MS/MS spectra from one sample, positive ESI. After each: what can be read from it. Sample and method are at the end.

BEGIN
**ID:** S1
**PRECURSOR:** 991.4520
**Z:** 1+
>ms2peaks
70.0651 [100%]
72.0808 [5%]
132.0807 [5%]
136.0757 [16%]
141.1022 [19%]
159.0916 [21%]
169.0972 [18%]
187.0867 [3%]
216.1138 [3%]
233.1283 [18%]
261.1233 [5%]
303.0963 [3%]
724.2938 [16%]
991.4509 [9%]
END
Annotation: Small ions: 169.0972 C8H13N2O2+, 159.0916 C10H11N2+, 141.1022 C7H13N2O+, 136.0757 C8H10NO+, 132.0807 C9H10N+, 72.0808 C4H10N+, 70.0651 C4H8N+. tR 4.1 min.

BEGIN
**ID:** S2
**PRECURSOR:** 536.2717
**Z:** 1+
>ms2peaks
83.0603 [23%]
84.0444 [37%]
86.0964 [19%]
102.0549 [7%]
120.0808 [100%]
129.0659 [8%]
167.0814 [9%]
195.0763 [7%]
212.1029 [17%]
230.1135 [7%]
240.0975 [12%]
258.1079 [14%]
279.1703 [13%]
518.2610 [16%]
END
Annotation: Tentative composition C25H38N5O8+. Another ion of the same compound would help confirm this. tR 4.1 min.
Peak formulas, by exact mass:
- 518.2610 = C25H36N5O7+ (loss of H2O)
- 279.1703 = C15H23N2O3+
- 258.1079 = C10H16N3O5+
- 240.0975 = C10H14N3O4+
- 230.1135 = C9H16N3O4+
- 212.1029 = C9H14N3O3+
- 195.0763 = C9H11N2O3+
- 167.0814 = C8H11N2O2+
- 129.0659 = C5H9N2O2+
- 120.0808 = C8H10N+
- 102.0549 = C4H8NO2+
- 86.0964 = C5H12N+
- 84.0444 = C4H6NO+
- 83.0603 = C4H7N2+

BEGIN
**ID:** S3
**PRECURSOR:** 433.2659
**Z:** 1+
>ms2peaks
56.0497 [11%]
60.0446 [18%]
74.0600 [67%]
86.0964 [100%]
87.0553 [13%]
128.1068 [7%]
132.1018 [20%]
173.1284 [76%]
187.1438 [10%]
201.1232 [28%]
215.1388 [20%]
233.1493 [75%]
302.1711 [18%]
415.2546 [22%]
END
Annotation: C19H37N4O7+; most likely C19H36N4O7 as [M+H]+. No structure assigned. tR 4.1 min.
Peak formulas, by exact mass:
- 415.2546 = C19H35N4O6+ (loss of H2O)
- 302.1711 = C13H24N3O5+
- 233.1493 = C10H21N2O4+
- 215.1388 = C10H19N2O3+
- 201.1232 = C9H17N2O3+
- 187.1438 = C9H19N2O2+
- 173.1284 = C8H17N2O2+
- 132.1018 = C6H14NO2+
- 128.1068 = C7H14NO+
- 87.0553 = C3H7N2O+
- 86.0964 = C5H12N+
- 74.0600 = C3H8NO+
- 60.0446 = C2H6NO+
- 56.0497 = C3H6N+

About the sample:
Species: Homo sapiens
Acquired on: Q Exactive
Run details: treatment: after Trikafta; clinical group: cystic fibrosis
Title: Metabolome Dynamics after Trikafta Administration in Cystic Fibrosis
Keywords: Cystic fibrosis, TRIKAFTA
